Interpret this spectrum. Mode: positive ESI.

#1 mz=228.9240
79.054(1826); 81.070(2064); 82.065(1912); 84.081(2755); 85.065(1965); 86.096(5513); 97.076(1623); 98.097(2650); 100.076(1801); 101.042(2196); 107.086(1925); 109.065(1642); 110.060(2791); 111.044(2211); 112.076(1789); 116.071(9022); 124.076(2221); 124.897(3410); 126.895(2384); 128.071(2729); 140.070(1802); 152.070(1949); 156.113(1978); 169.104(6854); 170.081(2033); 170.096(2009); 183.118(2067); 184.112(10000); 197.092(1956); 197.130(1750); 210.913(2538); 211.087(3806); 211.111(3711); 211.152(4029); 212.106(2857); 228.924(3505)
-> Reads as inorganic or metal-containing ion. This scan alone may not settle the call. Estimated probability 0.78. Eluted at 0.7 min.

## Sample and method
Source given for the study: Ocean Environmental Samples
Instrument: Q Exactive
Run details: method: Q Exactive
Title: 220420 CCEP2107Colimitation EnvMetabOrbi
